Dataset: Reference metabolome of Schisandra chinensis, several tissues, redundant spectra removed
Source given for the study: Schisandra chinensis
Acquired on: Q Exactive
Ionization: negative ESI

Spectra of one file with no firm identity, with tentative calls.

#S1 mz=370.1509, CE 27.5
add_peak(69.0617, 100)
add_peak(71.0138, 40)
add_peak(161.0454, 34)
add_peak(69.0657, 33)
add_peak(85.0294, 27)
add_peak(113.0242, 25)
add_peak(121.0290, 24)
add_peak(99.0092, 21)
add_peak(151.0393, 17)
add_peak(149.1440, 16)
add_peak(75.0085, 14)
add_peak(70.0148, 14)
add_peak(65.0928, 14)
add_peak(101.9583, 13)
Ion formula probably C17H24NO8-.

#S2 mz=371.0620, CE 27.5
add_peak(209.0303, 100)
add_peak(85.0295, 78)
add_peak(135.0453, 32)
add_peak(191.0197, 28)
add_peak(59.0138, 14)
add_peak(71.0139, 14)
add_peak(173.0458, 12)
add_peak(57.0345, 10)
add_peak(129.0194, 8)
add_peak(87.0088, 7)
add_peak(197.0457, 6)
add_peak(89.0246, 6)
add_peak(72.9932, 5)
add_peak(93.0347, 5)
Tentatively 2-O-caffeoylglucaric acid, O=C(C=Cc1ccc(O)c(O)c1)OC(C(=O)O)C(O)C(O)C(O)C(=O)O (C15H16O11, [M-H]-). Class: Organooxygen compounds. (p = 0.65).
Chance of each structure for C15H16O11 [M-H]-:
- 2-O-caffeoylglucaric acid, O=C(C=Cc1ccc(O)c(O)c1)OC(C(=O)O)C(O)C(O)C(O)C(=O)O (65%)
- O=C(C=Cc1ccc(O)c(O)c1)OC(=O)C(O)C(O)C(O)C(O)C(=O)O (7%)
- something else (28%)

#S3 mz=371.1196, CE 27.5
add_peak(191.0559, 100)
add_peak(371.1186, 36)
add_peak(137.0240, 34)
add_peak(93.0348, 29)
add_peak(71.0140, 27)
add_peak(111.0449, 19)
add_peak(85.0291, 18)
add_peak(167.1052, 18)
Mass differences fit C6H12O6 to 191.0559. Ion C13H23O12-, likely [M-H]- of C13H24O12; structure open. (p = 0.89)

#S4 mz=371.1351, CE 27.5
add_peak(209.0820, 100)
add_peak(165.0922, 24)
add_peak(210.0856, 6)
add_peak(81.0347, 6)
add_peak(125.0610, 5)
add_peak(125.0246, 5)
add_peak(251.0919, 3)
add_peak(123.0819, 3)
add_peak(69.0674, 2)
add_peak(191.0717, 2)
Mass differences fit C6H10O5 to 209.0820. Tentatively 1-[(3-methylbutanoyl)phloroglucinyl]-glucopyranoside, CC(C)CC(=O)c1c(O)cc(O)cc1OC1OC(CO)C(O)C(O)C1O or a related isomer (C17H24O9, [M-H]-). Class: Organooxygen compounds. (p = 0.51).
Chance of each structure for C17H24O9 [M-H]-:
- 1-[(pentanoyl)-phloroglucinyl]-glucopyranoside, CCCCC(=O)c1c(O)cc(O)cc1OC1OC(CO)C(O)C(O)C1O (6%)
- 1-[(3-methylbutanoyl)phloroglucinyl]-glucopyranoside, CC(C)CC(=O)c1c(O)cc(O)cc1OC1OC(CO)C(O)C(O)C1O (4%)
- something else (90%)

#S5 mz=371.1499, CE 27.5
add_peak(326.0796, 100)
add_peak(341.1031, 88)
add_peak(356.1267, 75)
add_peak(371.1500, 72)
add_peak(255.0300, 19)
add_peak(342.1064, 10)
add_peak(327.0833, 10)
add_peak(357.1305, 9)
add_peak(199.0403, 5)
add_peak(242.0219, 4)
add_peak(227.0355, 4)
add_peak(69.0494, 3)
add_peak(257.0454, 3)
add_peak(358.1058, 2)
Ion C21H23O6-, likely [M-H]- of C21H24O6; structure open. (p = 1.00)

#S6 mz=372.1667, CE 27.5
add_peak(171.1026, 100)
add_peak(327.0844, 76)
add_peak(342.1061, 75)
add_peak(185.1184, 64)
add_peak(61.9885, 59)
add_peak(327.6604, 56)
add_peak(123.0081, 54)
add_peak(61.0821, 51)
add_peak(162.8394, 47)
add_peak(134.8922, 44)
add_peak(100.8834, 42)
Ion formula probably C17H26NO8-.

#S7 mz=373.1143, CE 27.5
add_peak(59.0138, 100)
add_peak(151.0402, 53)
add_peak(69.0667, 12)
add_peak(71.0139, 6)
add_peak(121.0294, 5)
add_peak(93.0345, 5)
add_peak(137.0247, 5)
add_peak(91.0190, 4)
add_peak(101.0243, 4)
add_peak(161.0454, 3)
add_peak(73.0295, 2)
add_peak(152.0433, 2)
Tentatively COC(=O)c1ccccc1OC1OC(CO)C(O)C(O)C1O or a related isomer (C14H18O8, [M+CH3COO]-). (p = 0.53).
Chance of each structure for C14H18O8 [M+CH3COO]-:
- COC(=O)c1ccccc1OC1OC(CO)C(O)C(O)C1O (53%)
- something else (47%)

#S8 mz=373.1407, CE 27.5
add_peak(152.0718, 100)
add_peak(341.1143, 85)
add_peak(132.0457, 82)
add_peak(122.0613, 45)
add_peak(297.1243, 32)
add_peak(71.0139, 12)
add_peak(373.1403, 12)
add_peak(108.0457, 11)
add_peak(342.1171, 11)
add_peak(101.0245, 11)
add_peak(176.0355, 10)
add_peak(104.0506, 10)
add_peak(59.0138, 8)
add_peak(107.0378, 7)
Mass differences fit CH4O to 341.1143. Ion C19H21N2O6-, likely [M-H]- of C19H22N2O6; structure open. (p = 0.90)

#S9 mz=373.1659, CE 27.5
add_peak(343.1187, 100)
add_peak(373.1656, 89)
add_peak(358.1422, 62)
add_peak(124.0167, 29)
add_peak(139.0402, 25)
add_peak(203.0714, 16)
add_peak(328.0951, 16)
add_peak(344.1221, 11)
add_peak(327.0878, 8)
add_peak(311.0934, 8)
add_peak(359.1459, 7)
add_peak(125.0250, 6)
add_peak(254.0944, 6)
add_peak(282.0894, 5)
Tentatively Ocholignan A, COc1cc(C2c3c(cc(OC)c(O)c3OC)CC(C)C2C)cc(O)c1O or a related isomer (C21H26O6, [M-H]-). (p = 0.51)

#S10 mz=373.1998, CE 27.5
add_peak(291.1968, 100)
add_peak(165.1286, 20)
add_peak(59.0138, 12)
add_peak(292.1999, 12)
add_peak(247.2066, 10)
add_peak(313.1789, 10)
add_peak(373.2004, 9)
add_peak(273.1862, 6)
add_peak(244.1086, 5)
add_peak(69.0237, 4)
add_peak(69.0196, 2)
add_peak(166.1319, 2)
Low-mass fragments fit 165.1286 C11H17O-, 59.0138 C2H3O2-. No confident formula. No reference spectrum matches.

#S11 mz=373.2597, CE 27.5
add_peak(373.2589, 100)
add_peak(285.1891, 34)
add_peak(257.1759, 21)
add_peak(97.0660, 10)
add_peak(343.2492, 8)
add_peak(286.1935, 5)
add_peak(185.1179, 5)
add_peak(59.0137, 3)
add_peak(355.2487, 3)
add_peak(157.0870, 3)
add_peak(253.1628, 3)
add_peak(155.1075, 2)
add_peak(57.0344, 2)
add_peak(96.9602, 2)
Mass differences fit CH2O to 343.2492. Composition C20H37O6-; not identified further. (p = 0.94)

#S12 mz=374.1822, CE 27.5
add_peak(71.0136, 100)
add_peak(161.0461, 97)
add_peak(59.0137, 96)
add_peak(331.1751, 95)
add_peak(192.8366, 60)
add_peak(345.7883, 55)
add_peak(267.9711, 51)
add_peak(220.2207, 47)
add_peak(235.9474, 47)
Ion formula probably C17H28NO8-. (p = 0.86)

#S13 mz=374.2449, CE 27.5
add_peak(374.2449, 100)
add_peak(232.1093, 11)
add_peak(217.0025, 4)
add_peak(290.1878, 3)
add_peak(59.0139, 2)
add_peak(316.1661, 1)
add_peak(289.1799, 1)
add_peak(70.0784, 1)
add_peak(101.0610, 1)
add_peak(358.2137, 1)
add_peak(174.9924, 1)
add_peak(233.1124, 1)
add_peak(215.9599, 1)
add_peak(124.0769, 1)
Ion C21H32N3O3-, likely [M-H]- of C21H33N3O3; structure open. Class: Benzene and substituted derivatives. (p = 0.79).
Chance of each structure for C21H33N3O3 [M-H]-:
- CC(C)(C)C(=O)Nc1cc(NC(=O)C(C)(C)C)cc(NC(=O)C(C)(C)C)c1 (47%)
- CC(C)(C)C(=O)Nc1ccc(NC(=O)C(C)(C)C)c(NC(=O)C(C)(C)C)c1 (4%)
- N-[3,5-bis(2-methylbutanoylamino)phenyl]-2-methylbutanamide, CCC(C)C(=O)Nc1cc(NC(=O)C(C)CC)cc(NC(=O)C(C)CC)c1 (4%)
- something else (45%)

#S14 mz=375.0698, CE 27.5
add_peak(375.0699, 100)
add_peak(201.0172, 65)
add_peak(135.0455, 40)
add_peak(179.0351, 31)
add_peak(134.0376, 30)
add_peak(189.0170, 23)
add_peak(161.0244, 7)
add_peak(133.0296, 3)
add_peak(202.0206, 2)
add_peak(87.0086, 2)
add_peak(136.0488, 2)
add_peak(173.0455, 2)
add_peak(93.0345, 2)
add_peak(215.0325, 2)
Candidate ion formulas, none certain: C11H20O12P- 0.58. Top candidate: [M-H]- of C11H21O12P. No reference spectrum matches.

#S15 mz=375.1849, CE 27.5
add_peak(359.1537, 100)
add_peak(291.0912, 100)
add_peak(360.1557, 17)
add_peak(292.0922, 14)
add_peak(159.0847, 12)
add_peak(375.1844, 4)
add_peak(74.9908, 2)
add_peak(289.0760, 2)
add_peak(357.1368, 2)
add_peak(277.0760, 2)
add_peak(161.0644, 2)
Candidate ion formulas, none certain: C18H31O6S- 0.28. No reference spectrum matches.

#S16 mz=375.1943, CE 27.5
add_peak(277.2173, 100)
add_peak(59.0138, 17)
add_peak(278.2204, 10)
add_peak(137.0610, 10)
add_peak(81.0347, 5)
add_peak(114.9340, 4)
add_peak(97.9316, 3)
Mass differences fit H3PO4 to 277.2173. Low-mass fragments fit 137.0610 C8H9O2-, 59.0138 C2H3O2-. Candidate ion formulas, none certain: C18H32O6P- 0.80. Top candidate: [M-H]- of C18H33O6P. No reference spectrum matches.

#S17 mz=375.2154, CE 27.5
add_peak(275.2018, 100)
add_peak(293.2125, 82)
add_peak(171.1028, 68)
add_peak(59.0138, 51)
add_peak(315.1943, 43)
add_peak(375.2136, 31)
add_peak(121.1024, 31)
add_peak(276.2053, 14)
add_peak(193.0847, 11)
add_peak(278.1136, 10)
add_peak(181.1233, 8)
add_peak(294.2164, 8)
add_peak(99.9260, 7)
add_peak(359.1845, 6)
Mass differences fit C2H4O2 to 315.1943. Low-mass fragments fit 171.1028 C9H15O3-, 121.1024 C9H13-, 59.0138 C2H3O2-. No confident formula. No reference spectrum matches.

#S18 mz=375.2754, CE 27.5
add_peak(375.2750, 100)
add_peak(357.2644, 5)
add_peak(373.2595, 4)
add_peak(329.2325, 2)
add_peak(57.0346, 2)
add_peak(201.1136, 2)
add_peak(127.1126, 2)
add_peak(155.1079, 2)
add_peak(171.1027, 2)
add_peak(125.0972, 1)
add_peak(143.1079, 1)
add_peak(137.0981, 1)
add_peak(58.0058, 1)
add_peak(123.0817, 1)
Mass differences fit H2O to 357.2644. Tentatively 9,10,12,13-tetrahydroxyicosanoic acid, CCCCCCCC(O)C(O)CC(O)C(O)CCCCCCCC(=O)O or a related isomer (C20H40O6, [M-H]-). Class: Fatty Acyls. (p = 0.50).
Chance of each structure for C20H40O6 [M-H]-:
- 9,10,12,13-tetrahydroxyicosanoic acid, CCCCCCCC(O)C(O)CC(O)C(O)CCCCCCCC(=O)O (34%)
- something else (66%)

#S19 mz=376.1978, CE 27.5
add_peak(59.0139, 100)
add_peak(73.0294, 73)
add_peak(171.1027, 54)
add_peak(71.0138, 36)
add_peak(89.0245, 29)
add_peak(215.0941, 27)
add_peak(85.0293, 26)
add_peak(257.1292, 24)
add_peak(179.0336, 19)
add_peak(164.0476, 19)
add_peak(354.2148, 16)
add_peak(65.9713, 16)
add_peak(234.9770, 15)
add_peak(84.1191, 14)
Ion formula probably C17H30NO8-. (p = 0.64)

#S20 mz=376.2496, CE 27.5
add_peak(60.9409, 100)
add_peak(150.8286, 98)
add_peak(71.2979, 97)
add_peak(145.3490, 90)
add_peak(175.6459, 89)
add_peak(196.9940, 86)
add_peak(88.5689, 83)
Ion formula probably C22H34NO4-. Much of the strong signal is not assigned to this ion.

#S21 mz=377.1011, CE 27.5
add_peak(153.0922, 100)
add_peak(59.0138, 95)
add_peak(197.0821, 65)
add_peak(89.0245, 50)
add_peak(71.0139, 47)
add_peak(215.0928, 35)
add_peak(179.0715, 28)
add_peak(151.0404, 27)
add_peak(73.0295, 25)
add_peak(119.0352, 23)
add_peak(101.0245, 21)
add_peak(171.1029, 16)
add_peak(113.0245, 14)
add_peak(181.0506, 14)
Low-mass fragments fit 89.0245 C3H5O3-, 71.0139 C3H3O2-, 59.0138 C2H3O2-. Candidate ion formulas, none certain: C15H22O9P- 0.67. Top candidate: [M-H]- of C15H23O9P. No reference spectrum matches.

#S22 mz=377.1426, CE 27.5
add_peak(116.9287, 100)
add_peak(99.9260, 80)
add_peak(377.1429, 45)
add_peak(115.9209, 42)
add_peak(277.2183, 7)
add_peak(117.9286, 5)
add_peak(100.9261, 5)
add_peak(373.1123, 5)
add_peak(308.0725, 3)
Probably not a sample metabolite as such: iron adduct ion, FeC16H32NO3Cl-. (p = 0.59)

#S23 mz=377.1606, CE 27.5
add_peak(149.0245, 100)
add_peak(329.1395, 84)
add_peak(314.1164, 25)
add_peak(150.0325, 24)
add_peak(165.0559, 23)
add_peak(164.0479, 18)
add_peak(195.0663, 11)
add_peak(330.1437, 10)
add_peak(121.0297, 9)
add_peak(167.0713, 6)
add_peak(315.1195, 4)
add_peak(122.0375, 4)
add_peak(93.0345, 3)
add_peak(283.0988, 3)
Tentatively 4,7,9,9'-Tetrahydroxy-3,3'-dimethoxy-8-O-4'-neolignan, COc1cc(C(O)C(CO)Oc2ccc(CCCO)cc2OC)ccc1O (C20H26O7, [M-H]-). (p = 0.64).
Chance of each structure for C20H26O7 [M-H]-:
- 4,7,9,9'-Tetrahydroxy-3,3'-dimethoxy-8-O-4'-neolignan, COc1cc(C(O)C(CO)Oc2ccc(CCCO)cc2OC)ccc1O (64%)
- COc1cc(CCCO)ccc1Oc1cc(C(O)CCO)cc(OC)c1O (3%)
- something else (33%)

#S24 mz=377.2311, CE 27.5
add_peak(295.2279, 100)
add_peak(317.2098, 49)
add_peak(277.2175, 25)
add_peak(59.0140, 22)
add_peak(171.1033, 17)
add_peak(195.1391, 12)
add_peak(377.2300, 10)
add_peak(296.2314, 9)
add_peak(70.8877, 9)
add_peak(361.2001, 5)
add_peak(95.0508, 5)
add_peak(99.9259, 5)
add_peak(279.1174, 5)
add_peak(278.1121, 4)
Mass differences fit C2H4O2 to 317.2098. Low-mass fragments fit 171.1033 C9H15O3-, 59.0140 C2H3O2-. No confident formula. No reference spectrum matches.

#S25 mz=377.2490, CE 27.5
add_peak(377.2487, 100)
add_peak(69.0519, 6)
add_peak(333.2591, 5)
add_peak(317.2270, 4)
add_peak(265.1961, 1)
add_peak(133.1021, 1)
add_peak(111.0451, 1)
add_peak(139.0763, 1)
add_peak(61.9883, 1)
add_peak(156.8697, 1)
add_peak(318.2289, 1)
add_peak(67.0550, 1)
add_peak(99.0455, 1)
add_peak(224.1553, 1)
Mass differences fit CO2 to 333.2591. Ion formula probably C26H33O2-.

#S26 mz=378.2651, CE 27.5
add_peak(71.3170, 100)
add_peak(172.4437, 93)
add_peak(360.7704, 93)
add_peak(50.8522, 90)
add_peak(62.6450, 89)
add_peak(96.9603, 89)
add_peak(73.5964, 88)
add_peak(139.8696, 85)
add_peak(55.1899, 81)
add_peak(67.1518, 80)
Ion formula probably C22H36NO4-. Much of the strong signal is not assigned to this ion.

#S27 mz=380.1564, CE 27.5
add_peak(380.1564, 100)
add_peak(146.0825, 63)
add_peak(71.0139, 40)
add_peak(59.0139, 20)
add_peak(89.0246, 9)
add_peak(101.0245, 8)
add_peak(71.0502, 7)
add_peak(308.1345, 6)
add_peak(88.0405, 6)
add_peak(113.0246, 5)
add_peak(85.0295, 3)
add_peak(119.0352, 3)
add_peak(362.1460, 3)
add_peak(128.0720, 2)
Likely CC(C)(COC1OC(CO)C(O)C(O)C1O)C(O)C(=O)NCCC(=O)O or a close isomer (C15H27NO10, [M-H]-). Class: Fatty Acyls. (p = 0.71).
Chance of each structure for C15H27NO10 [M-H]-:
- CC(C)(COC1OC(CO)C(O)C(O)C1O)C(O)C(=O)NCCC(=O)O (71%)
- something else (29%)

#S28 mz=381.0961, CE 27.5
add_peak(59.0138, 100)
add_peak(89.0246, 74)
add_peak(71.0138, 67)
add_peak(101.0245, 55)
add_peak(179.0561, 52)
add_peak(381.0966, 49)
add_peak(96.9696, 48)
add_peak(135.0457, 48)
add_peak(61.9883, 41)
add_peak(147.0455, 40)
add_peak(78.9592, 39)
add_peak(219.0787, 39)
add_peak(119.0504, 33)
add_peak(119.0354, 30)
Ion formula probably C15H22ClO9-. (p = 0.63)

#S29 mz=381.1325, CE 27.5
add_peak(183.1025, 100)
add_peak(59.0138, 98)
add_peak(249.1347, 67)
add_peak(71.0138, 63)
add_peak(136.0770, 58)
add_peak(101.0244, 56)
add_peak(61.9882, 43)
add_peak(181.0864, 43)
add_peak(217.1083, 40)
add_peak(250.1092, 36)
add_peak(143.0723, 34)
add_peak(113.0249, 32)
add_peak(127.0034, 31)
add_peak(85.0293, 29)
Low-mass fragments fit 136.0770 C8H10NO-, 71.0138 C3H3O2-, 59.0138 C2H3O2-. No confident formula. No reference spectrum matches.
